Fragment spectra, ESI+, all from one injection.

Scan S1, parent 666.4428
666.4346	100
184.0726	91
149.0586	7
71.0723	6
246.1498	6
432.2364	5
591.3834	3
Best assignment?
C33H65NO10P+; most likely C33H64NO10P as [M+H]+. No structure assigned. A better scan would help confirm this. (p = 0.79). RT 228 s.
Annotated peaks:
149.0586 C9H9O2+
184.0726 C5H15NO4P+
246.1498 C15H20NO2+
432.2364 C17H39NO9P+
666.4346 C33H65NO10P+ precursor

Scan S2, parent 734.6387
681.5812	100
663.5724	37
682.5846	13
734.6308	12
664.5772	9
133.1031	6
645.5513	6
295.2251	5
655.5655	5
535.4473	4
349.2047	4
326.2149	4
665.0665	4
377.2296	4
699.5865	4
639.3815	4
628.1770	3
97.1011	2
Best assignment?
Ion formula probably C45H84NO6+. (p = 0.51). RT 265 s.
Annotated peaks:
295.2251 C18H31O3+
655.5655 C43H75O4+ loss of C2H9NO2
663.5724 C45H75O3+ loss of H9NO3
681.5812 C45H77O4+ loss of 2 H2O + NH3
734.6308 C45H84NO6+ precursor

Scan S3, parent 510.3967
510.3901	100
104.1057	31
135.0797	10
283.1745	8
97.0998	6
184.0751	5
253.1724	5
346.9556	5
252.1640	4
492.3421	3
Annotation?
Composition C26H57NO6P+; not identified further. A better scan would help confirm this. RT 266 s.

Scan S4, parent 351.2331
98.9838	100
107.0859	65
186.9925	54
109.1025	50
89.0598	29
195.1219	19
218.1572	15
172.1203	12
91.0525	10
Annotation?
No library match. Formula: undetermined. Small ions: 107.0859 C8H11+, 89.0598 C4H9O2+. Often a marker: 89.0598 (polyethylene glycol unit); isomers are possible. RT 272 s.

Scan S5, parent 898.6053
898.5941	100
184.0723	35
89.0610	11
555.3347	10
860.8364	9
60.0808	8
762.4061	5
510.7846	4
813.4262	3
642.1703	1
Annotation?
Probably PC 44:10;O, C52H84NO9P, as [M+H]+. A better scan would help confirm this. (p = 0.74). RT 272 s.
Annotated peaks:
60.0808 C3H10N+
184.0723 C5H15NO4P+
898.5941 C52H85NO9P+ precursor

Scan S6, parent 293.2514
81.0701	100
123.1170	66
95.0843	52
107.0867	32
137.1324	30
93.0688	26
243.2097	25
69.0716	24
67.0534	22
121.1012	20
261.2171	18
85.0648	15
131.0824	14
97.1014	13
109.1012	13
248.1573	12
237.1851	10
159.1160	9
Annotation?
Probably FA 18:3 methyl ester, C19H32O2, as [M+H]+. (p = 0.70). RT 278 s.
Annotated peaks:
67.0534 C5H7+
81.0701 C6H9+
85.0648 C5H9O+
93.0688 C7H9+
95.0843 C7H11+
97.1014 C7H13+
109.1012 C8H13+
121.1012 C9H13+
123.1170 C9H15+
137.1324 C10H17+
159.1160 C12H15+
237.1851 C15H25O2+ loss of C4H8
243.2097 C18H27+ loss of CH6O2

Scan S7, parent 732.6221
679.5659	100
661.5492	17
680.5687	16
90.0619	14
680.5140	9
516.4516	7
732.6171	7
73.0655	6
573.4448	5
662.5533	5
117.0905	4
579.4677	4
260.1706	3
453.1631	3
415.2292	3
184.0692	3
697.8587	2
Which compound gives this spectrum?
Ion formula probably C45H82NO6+. A better scan would help confirm this. (p = 0.77). RT 243 s.
Annotated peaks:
73.0655 C4H9O+
117.0905 C6H13O2+
679.5659 C45H75O4+ loss of 2 H2O + NH3
732.6171 C45H82NO6+ precursor

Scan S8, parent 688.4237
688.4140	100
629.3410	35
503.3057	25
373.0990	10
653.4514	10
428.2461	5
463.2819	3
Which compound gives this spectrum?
Probably PC 25:1;O2, C33H64NO10P, as [M+Na]+. RT 230 s.

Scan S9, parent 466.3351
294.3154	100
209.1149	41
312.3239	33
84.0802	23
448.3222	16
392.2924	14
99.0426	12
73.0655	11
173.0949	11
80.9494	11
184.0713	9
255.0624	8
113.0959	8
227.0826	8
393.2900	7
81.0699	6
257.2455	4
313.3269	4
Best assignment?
Tentatively the lipid LPE O-18:1 (C23H48NO6P, [M+H]+). (p = 0.51). RT 270 s.
Annotated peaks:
73.0655 C4H9O+
81.0699 C6H9+
84.0802 C5H10N+
113.0959 C7H13O+
173.0949 C12H13O+
227.0826 C11H16O3P+
294.3154 C20H40N+
312.3239 C20H42NO+
392.2924 C20H43NO4P+ loss of C3H6O2

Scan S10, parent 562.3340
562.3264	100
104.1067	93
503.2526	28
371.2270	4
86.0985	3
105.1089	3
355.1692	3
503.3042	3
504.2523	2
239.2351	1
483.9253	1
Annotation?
Tentatively the lipid LPC 18:0 (C26H54NO7P, [M+K]+). (p = 0.56). RT 248 s.
Annotated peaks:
104.1067 C5H14NO+
503.2526 C23H45KO7P+ loss of C3H9N
562.3264 C26H54KNO7P+ precursor

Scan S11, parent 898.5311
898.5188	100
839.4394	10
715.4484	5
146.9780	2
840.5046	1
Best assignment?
Ion formula probably C48H78NNaO11P+. A better scan would help confirm this. RT 234 s.

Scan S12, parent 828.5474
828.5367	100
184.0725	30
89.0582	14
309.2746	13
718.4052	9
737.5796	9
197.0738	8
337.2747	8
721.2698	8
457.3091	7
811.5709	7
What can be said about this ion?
Ion formula probably C44H79NO11P+. A better scan would help confirm this. RT 241 s.

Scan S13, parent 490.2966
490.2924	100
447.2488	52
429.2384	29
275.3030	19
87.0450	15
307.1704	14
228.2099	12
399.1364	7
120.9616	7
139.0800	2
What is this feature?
C22H46NNaO7P+; most likely C22H46NO7P as [M+Na]+. No structure assigned. A better scan would help confirm this. (p = 0.79). RT 239 s.
Annotated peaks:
87.0450 C4H7O2+
429.2384 C20H39NaO6P+ loss of C2H7NO
447.2488 C20H41NaO7P+ loss of C2H5N
490.2924 C22H46NNaO7P+ precursor

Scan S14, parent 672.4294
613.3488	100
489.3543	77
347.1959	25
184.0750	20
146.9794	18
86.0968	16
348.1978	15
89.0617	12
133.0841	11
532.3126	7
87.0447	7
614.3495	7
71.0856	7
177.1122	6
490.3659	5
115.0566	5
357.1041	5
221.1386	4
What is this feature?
Ion formula probably C33H64NNaO9P+. (p = 0.65). RT 232 s.
Annotated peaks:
71.0856 C5H11+
86.0968 C5H12N+
87.0447 C4H7O2+
146.9794 C3HNO6+•
184.0750 C12H10NO+
613.3488 C30H55NaO9P+ loss of C3H9N

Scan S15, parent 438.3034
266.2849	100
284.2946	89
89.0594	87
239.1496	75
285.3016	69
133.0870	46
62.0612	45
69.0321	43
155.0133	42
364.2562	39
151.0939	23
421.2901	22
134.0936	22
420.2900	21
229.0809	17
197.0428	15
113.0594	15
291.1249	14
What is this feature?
Composition C21H45NO6P+; not identified further. A better scan would help confirm this. RT 233 s.

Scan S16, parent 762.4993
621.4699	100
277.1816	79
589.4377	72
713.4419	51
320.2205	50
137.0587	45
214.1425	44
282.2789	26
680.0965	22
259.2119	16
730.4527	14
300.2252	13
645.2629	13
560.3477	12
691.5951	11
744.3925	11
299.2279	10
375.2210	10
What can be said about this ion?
Ion formula probably C39H73NO11P+. A better scan would help confirm this. (p = 0.76). RT 268 s.
Annotated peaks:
137.0587 C8H9O2+
214.1425 C11H20NO3+
282.2789 C18H36NO+
320.2205 C19H30NO3+
560.3477 C29H53O8P+•
589.4377 C36H62O4P+
621.4699 C37H65O7+
713.4419 C38H66O10P+ loss of CH7NO

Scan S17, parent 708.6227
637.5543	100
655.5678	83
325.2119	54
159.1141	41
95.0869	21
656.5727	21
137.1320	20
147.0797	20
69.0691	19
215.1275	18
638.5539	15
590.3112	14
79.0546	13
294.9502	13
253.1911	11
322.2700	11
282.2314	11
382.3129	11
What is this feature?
C43H82NO6+; most likely C43H78O6 as [M+NH4]+. No structure assigned. Likely class: Steroids and steroid derivatives. A better scan would help confirm this. (p = 0.74). RT 260 s.
Annotated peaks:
69.0691 C5H9+
79.0546 C6H7+
137.1320 C10H17+
147.0797 C10H11O+
215.1275 C11H19O4+
637.5543 C43H73O3+ loss of H9NO3
638.5539 C42H72NO3+ loss of CH10O3
655.5678 C43H75O4+ loss of 2 H2O + NH3

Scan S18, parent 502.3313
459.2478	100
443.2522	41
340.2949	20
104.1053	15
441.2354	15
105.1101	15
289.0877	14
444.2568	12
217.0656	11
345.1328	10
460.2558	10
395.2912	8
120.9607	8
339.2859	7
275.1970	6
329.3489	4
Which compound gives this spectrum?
Composition C24H50NNaO6P+; not identified further. A better scan would help confirm this. Some main peaks are unassigned, so the spectrum may be mixed. RT 231 s.

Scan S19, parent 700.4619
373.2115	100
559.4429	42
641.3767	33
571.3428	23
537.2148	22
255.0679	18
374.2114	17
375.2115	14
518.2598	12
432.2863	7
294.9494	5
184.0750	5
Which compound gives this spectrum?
Tentatively the lipid PE 32:4;O (C37H66NO9P, [M+H]+). (p = 0.51). RT 246 s.
Annotated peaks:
184.0750 C12H10NO+
373.2115 C19H34O5P+
374.2114 C25H28NO2+
432.2863 C22H43NO5P+
518.2598 C25H43O9P+•
641.3767 C34H58O9P+ loss of C3H9N

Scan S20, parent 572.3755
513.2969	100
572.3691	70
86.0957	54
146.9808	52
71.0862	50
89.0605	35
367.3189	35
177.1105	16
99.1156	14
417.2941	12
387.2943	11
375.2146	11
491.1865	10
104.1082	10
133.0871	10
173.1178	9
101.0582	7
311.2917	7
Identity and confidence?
C28H56NNaO7P+; most likely C28H56NO7P as [M+Na]+. No structure assigned. Likely class: Glycerophospholipids. (p = 0.82). RT 247 s.
Annotated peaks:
71.0862 C5H11+
86.0957 C5H12N+
146.9808 C2H5NaO4P+
173.1178 C9H17O3+
513.2969 C25H47NaO7P+ loss of C3H9N
572.3691 C28H56NNaO7P+ precursor

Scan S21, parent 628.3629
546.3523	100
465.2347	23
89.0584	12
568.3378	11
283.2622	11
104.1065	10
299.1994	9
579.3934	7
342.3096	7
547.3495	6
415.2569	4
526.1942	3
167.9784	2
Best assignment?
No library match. Formula: undetermined. Mass differences fit C2H4O2 to 568.3378. Small ions: 104.1065 C5H14NO+. RT 251 s.

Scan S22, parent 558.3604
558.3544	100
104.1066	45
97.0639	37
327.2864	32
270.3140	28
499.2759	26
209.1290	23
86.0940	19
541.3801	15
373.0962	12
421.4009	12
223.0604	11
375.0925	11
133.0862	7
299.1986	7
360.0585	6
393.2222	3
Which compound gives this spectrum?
Ion formula probably C29H53NO7P+. (p = 0.51). RT 242 s.
Annotated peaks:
97.0639 C6H9O+
104.1066 C5H14NO+
209.1290 C9H22O3P+
270.3140 C18H40N+
421.4009 C28H53O2+
558.3544 C29H53NO7P+ precursor

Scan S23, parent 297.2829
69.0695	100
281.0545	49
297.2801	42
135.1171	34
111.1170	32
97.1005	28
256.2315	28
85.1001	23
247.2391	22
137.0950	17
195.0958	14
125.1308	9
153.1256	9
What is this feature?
Ion formula probably C19H37O2+. A better scan would help confirm this. (p = 0.52). RT 270 s.
Annotated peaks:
69.0695 C5H9+
85.1001 C6H13+
97.1005 C7H13+
111.1170 C8H15+
135.1171 C10H15+
137.0950 C9H13O+
297.2801 C19H37O2+ precursor

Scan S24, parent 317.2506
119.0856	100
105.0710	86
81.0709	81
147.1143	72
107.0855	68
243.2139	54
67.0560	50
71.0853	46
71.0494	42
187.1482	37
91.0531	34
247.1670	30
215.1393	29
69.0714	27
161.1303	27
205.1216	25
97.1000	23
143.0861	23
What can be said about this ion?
C21H33O2+; most likely C21H32O2 as [M+H]+. No structure assigned. RT 271 s.

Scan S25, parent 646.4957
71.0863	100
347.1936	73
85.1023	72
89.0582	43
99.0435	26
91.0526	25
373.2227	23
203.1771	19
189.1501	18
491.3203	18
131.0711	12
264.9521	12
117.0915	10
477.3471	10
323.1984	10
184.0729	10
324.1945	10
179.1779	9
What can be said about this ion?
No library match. Formula: undetermined. Small ions: 131.0711 C6H11O3+, 117.0915 C6H13O2+, 71.0863 C5H11+. RT 239 s.

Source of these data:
MS platform: 6560 Q-TOF LC/MS
Study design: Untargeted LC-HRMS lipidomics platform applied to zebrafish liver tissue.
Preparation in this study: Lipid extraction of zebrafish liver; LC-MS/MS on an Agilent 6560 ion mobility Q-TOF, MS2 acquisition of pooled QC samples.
Run type: pooled QC
Title: Lipidomics of zebrafish liver tissues
